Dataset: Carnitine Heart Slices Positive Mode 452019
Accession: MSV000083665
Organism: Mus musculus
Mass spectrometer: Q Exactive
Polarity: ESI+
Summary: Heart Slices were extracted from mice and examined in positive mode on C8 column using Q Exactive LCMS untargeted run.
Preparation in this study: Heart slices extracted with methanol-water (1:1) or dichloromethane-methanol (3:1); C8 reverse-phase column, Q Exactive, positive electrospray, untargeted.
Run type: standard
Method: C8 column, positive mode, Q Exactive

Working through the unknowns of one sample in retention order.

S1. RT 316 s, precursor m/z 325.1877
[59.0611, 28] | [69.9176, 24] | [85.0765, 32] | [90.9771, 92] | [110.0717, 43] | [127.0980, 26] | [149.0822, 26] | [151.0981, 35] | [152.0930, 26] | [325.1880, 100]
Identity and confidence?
Low-mass fragments fit 152.0930 C6H10N5+, 151.0981 C7H11N4+, 149.0822 C7H9N4+, 127.0980 C5H11N4+, 110.0717 C5H8N3+, 85.0765 C4H9N2+. Commonly read as 110.0717 (histidine immonium), though other structures fit. No formula scored well. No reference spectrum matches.

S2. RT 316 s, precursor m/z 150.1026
[67.0297, 48] "C3H3N2+ (loss of C5H9N)" | [68.0501, 22] "C4H6N+ (loss of C4H6N2)" | [108.0686, 22] "C6H8N2+•" | [109.0766, 27] "C6H9N2+ (loss of C2H3N)" | [110.0717, 46] "C5H8N3+ (loss of C3H4)" | [110.0839, 23] | [111.0794, 100] | [122.0714, 29] "C6H8N3+ (loss of C2H4)" | [148.0869, 19] | [150.1026, 54] "C8H12N3+ (precursor)"
Annotation?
Ion C8H12N3+, likely [M+H]+ of C8H11N3; structure open.

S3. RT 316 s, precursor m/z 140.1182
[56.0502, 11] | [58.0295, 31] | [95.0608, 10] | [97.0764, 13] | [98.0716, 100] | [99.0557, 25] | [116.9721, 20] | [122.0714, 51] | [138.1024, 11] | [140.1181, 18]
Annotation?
Composition C7H14N3+; not identified further.

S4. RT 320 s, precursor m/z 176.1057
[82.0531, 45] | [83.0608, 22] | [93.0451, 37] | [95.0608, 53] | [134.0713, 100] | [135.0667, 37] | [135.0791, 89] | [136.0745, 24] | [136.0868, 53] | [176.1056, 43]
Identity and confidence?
Low-mass fragments fit 136.0868 C7H10N3+, 135.0667 C6H7N4+, 134.0713 C7H8N3+. No formula scored well. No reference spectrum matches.

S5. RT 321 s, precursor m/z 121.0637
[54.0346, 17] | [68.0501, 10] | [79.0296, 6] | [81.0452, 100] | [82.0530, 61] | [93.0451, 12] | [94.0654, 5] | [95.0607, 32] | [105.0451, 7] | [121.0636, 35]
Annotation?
Low-mass fragments fit 105.0451 C6H5N2+, 93.0451 C5H5N2+, 81.0452 C4H5N2+, 79.0296 C4H3N2+. No formula scored well. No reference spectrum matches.

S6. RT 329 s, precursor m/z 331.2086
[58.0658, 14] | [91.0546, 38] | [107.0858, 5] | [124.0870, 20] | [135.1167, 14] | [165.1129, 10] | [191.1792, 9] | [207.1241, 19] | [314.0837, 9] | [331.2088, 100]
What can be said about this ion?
Low-mass fragments fit 135.1167 C10H15+, 124.0870 C6H10N3+, 107.0858 C8H11+, 91.0546 C7H7+. Commonly read as 91.0546 (benzyl or tropylium), though other structures fit. Ranked ion formulas (unconfirmed): C13H27N6O4+, score 0.10. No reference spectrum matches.

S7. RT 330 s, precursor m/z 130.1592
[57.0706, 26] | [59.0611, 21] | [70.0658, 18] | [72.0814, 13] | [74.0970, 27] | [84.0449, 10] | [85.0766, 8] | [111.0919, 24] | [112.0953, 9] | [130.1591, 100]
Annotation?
Tentative composition C8H20N+.

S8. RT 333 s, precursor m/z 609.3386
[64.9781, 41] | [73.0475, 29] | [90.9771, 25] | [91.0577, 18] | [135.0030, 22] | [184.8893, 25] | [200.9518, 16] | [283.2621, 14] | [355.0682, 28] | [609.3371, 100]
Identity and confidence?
Reads as siloxane background ion. This scan alone may not settle the call.

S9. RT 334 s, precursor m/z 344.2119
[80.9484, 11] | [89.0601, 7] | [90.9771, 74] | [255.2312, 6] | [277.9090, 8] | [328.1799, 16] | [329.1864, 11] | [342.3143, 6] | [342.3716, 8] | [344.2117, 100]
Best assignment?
Low-mass fragments fit 89.0601 C4H9O2+. No formula scored well. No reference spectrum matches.

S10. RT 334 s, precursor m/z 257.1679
[57.0706, 15] "C4H9+" | [58.0659, 29] "C3H8N+" | [88.0761, 8] "C4H10NO+" | [110.0714, 6] | [120.9874, 8] | [168.0708, 6] | [181.1696, 6] "C11H21N2+ (loss of C2H4OS)" | [239.1573, 100] "C13H23N2S+ (loss of H2O)" | [240.1596, 17] | [257.1682, 25] "C13H25N2OS+ (precursor)"
What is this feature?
Tentative composition C13H25N2OS+.

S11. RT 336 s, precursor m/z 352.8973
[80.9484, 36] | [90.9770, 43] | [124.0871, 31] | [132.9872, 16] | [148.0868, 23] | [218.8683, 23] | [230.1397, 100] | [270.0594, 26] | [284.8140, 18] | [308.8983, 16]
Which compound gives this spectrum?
Reads as inorganic or metal-containing ion.

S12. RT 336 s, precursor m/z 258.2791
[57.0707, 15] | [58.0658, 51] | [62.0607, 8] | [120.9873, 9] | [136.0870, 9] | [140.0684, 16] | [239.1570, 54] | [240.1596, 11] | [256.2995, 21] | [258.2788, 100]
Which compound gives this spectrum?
Tentative composition C16H36NO+.

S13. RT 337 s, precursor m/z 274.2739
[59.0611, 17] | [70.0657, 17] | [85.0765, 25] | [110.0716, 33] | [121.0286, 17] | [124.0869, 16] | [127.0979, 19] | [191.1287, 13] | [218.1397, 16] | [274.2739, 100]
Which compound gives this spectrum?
Tentative composition C16H36NO2+.

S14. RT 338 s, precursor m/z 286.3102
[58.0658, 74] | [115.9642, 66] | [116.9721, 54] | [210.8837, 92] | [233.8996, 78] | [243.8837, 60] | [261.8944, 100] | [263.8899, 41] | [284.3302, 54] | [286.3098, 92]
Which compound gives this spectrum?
No formula scored well. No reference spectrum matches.

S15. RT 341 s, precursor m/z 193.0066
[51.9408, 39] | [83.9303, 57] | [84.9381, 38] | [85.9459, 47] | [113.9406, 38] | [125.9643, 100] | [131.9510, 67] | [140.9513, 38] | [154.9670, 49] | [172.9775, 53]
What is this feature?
Reads as inorganic or metal-containing ion.

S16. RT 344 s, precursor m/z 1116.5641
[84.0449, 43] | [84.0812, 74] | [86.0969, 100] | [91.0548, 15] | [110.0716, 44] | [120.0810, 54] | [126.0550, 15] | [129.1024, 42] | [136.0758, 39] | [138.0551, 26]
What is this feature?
Low-mass fragments fit 138.0551 C7H8NO2+, 136.0758 C8H10NO+, 129.1024 C6H13N2O+, 126.0550 C6H8NO2+, 120.0810 C8H10N+, 110.0716 C5H8N3+, 91.0548 C7H7+, 86.0969 C5H12N+, 84.0812 C5H10N+, 84.0449 C4H6NO+. Commonly read as 136.0758 (tyrosine immonium), 120.0810 (phenylalanine immonium), 110.0716 (histidine immonium), though other structures fit. No formula scored well. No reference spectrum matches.

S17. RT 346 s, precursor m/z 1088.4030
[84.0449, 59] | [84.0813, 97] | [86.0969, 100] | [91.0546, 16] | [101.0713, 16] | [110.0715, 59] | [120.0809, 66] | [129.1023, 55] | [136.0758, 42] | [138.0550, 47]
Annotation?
Low-mass fragments fit 138.0550 C7H8NO2+, 136.0758 C8H10NO+, 129.1023 C6H13N2O+, 120.0809 C8H10N+, 110.0715 C5H8N3+, 101.0713 C4H9N2O+, 91.0546 C7H7+, 86.0969 C5H12N+, 84.0813 C5H10N+, 84.0449 C4H6NO+. Commonly read as 136.0758 (tyrosine immonium), 120.0809 (phenylalanine immonium), 110.0715 (histidine immonium), though other structures fit. No formula scored well. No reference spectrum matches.

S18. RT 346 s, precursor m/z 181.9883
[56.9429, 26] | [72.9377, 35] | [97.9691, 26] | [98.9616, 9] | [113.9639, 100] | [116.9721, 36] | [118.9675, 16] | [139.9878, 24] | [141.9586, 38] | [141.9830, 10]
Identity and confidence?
Reads as inorganic or metal-containing ion.

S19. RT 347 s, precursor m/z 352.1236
[69.0704, 13] "C5H9+" | [72.0813, 18] "C4H10N+" | [72.9377, 13] | [113.9640, 20] | [121.0284, 16] "C7H5O2+" | [124.0870, 22] | [148.0869, 27] | [216.8732, 18] | [230.1395, 100] "C11H20NO4+" | [274.0913, 18]
Annotation?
Ion C13H22NO10+, likely [M+H]+ of C13H21NO10; structure open.

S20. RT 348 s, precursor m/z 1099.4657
[84.0449, 59] "C4H6NO+" | [84.0813, 100] "C5H10N+" | [86.0969, 97] "C5H12N+" | [96.0448, 23] "C5H6NO+" | [110.0715, 61] "C5H8N3+" | [120.0809, 78] "C8H10N+" | [126.0551, 29] "C6H8NO2+" | [129.1023, 49] "C6H13N2O+" | [136.0758, 38] "C8H10NO+" | [138.0550, 81] "C7H8NO2+"
What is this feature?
Tentative composition C52H67N12O13S+.

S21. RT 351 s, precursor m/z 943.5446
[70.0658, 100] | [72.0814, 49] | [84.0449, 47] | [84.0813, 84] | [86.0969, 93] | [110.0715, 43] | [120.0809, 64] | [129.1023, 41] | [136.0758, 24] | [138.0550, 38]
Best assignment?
Low-mass fragments fit 138.0550 C7H8NO2+, 136.0758 C8H10NO+, 129.1023 C6H13N2O+, 120.0809 C8H10N+, 110.0715 C5H8N3+, 86.0969 C5H12N+, 84.0813 C5H10N+, 84.0449 C4H6NO+, 72.0814 C4H10N+. Commonly read as 136.0758 (tyrosine immonium), 120.0809 (phenylalanine immonium), 110.0715 (histidine immonium), though other structures fit. No formula scored well. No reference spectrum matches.

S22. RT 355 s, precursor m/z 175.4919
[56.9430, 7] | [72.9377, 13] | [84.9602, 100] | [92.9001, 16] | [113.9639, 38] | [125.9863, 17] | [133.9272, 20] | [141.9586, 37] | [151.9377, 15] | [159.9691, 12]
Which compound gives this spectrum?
Reads as inorganic or metal-containing ion.

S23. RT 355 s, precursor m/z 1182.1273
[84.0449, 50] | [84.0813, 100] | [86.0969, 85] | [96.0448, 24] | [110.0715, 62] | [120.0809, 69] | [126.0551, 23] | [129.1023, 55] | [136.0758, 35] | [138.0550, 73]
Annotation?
Low-mass fragments fit 138.0550 C7H8NO2+, 136.0758 C8H10NO+, 129.1023 C6H13N2O+, 126.0551 C6H8NO2+, 120.0809 C8H10N+, 110.0715 C5H8N3+, 96.0448 C5H6NO+, 86.0969 C5H12N+, 84.0813 C5H10N+, 84.0449 C4H6NO+. Commonly read as 136.0758 (tyrosine immonium), 120.0809 (phenylalanine immonium), 110.0715 (histidine immonium), though other structures fit. No formula scored well. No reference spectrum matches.

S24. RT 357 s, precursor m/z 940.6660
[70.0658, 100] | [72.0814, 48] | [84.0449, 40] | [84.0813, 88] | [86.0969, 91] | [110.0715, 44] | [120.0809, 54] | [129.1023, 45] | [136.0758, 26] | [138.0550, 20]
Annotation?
Low-mass fragments fit 138.0550 C7H8NO2+, 136.0758 C8H10NO+, 129.1023 C6H13N2O+, 120.0809 C8H10N+, 110.0715 C5H8N3+, 86.0969 C5H12N+, 84.0813 C5H10N+, 84.0449 C4H6NO+, 72.0814 C4H10N+. Commonly read as 136.0758 (tyrosine immonium), 120.0809 (phenylalanine immonium), 110.0715 (histidine immonium), though other structures fit. No formula scored well. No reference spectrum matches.

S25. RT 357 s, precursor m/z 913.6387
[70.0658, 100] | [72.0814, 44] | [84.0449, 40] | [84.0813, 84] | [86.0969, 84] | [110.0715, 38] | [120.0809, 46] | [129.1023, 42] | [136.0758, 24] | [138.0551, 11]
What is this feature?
Low-mass fragments fit 138.0551 C7H8NO2+, 136.0758 C8H10NO+, 129.1023 C6H13N2O+, 120.0809 C8H10N+, 110.0715 C5H8N3+, 86.0969 C5H12N+, 84.0813 C5H10N+, 84.0449 C4H6NO+, 72.0814 C4H10N+. Commonly read as 136.0758 (tyrosine immonium), 120.0809 (phenylalanine immonium), 110.0715 (histidine immonium), though other structures fit. No formula scored well. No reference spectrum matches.

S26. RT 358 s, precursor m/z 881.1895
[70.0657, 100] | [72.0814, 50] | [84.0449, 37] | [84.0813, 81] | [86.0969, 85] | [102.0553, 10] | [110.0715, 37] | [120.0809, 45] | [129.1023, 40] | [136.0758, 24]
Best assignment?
Low-mass fragments fit 136.0758 C8H10NO+, 129.1023 C6H13N2O+, 120.0809 C8H10N+, 110.0715 C5H8N3+, 102.0553 C4H8NO2+, 86.0969 C5H12N+, 84.0813 C5H10N+, 84.0449 C4H6NO+, 72.0814 C4H10N+, 70.0657 C4H8N+. Commonly read as 136.0758 (tyrosine immonium), 120.0809 (phenylalanine immonium), 110.0715 (histidine immonium), though other structures fit. No formula scored well. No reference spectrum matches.

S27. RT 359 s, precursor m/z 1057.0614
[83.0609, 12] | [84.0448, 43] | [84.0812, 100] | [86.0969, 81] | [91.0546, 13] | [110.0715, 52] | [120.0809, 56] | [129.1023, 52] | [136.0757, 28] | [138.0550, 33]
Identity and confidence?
Low-mass fragments fit 138.0550 C7H8NO2+, 136.0757 C8H10NO+, 129.1023 C6H13N2O+, 120.0809 C8H10N+, 110.0715 C5H8N3+, 91.0546 C7H7+, 86.0969 C5H12N+, 84.0812 C5H10N+, 84.0448 C4H6NO+, 83.0609 C4H7N2+. Commonly read as 136.0757 (tyrosine immonium), 120.0809 (phenylalanine immonium), 110.0715 (histidine immonium), though other structures fit. No formula scored well. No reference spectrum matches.

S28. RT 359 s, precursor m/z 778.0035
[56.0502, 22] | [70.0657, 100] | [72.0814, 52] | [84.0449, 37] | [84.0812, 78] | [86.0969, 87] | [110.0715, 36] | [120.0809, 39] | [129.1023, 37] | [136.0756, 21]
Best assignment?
Low-mass fragments fit 136.0756 C8H10NO+, 129.1023 C6H13N2O+, 120.0809 C8H10N+, 110.0715 C5H8N3+, 86.0969 C5H12N+, 84.0812 C5H10N+, 84.0449 C4H6NO+, 72.0814 C4H10N+, 70.0657 C4H8N+. Commonly read as 136.0756 (tyrosine immonium), 120.0809 (phenylalanine immonium), 110.0715 (histidine immonium), though other structures fit. No formula scored well. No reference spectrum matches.

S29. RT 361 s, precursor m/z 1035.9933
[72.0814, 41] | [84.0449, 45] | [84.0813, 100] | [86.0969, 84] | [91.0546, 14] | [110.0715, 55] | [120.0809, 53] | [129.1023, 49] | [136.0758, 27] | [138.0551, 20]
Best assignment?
Low-mass fragments fit 138.0551 C7H8NO2+, 136.0758 C8H10NO+, 129.1023 C6H13N2O+, 120.0809 C8H10N+, 110.0715 C5H8N3+, 91.0546 C7H7+, 86.0969 C5H12N+, 84.0813 C5H10N+, 84.0449 C4H6NO+, 72.0814 C4H10N+. Commonly read as 136.0758 (tyrosine immonium), 120.0809 (phenylalanine immonium), 110.0715 (histidine immonium), though other structures fit. No formula scored well. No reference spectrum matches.

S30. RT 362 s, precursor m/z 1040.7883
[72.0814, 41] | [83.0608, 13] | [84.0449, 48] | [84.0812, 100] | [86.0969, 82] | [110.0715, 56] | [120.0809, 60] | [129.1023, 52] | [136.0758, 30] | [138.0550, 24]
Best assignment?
Low-mass fragments fit 138.0550 C7H8NO2+, 136.0758 C8H10NO+, 129.1023 C6H13N2O+, 120.0809 C8H10N+, 110.0715 C5H8N3+, 86.0969 C5H12N+, 84.0812 C5H10N+, 84.0449 C4H6NO+, 83.0608 C4H7N2+, 72.0814 C4H10N+. Commonly read as 136.0758 (tyrosine immonium), 120.0809 (phenylalanine immonium), 110.0715 (histidine immonium), though other structures fit. No formula scored well. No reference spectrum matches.

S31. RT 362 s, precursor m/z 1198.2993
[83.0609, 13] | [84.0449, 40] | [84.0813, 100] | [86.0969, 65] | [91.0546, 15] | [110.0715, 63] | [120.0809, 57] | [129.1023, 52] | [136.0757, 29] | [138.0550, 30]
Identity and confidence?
Low-mass fragments fit 138.0550 C7H8NO2+, 136.0757 C8H10NO+, 129.1023 C6H13N2O+, 120.0809 C8H10N+, 110.0715 C5H8N3+, 91.0546 C7H7+, 86.0969 C5H12N+, 84.0813 C5H10N+, 84.0449 C4H6NO+, 83.0609 C4H7N2+. Commonly read as 136.0757 (tyrosine immonium), 120.0809 (phenylalanine immonium), 110.0715 (histidine immonium), though other structures fit. No formula scored well. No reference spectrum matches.

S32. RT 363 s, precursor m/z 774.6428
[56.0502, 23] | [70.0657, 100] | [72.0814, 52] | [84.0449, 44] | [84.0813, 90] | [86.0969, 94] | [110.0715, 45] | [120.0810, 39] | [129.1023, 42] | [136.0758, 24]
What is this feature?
Low-mass fragments fit 136.0758 C8H10NO+, 129.1023 C6H13N2O+, 120.0810 C8H10N+, 110.0715 C5H8N3+, 86.0969 C5H12N+, 84.0813 C5H10N+, 84.0449 C4H6NO+, 72.0814 C4H10N+, 70.0657 C4H8N+. Commonly read as 136.0758 (tyrosine immonium), 120.0810 (phenylalanine immonium), 110.0715 (histidine immonium), though other structures fit. No formula scored well. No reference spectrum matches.

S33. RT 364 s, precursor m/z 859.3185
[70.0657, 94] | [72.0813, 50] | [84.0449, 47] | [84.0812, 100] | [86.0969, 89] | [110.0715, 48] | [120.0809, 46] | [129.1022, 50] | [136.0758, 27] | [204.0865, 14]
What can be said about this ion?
Low-mass fragments fit 136.0758 C8H10NO+, 129.1022 C6H13N2O+, 120.0809 C8H10N+, 110.0715 C5H8N3+, 86.0969 C5H12N+, 84.0812 C5H10N+, 84.0449 C4H6NO+, 72.0813 C4H10N+, 70.0657 C4H8N+. Commonly read as 136.0758 (tyrosine immonium), 120.0809 (phenylalanine immonium), 110.0715 (histidine immonium), though other structures fit. No formula scored well. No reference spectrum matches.

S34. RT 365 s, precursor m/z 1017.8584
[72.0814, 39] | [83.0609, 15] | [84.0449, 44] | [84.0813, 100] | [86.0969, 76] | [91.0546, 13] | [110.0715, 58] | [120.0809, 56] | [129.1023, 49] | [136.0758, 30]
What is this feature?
Low-mass fragments fit 136.0758 C8H10NO+, 129.1023 C6H13N2O+, 120.0809 C8H10N+, 110.0715 C5H8N3+, 91.0546 C7H7+, 86.0969 C5H12N+, 84.0813 C5H10N+, 84.0449 C4H6NO+, 83.0609 C4H7N2+, 72.0814 C4H10N+. Commonly read as 136.0758 (tyrosine immonium), 120.0809 (phenylalanine immonium), 110.0715 (histidine immonium), though other structures fit. No formula scored well. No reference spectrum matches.
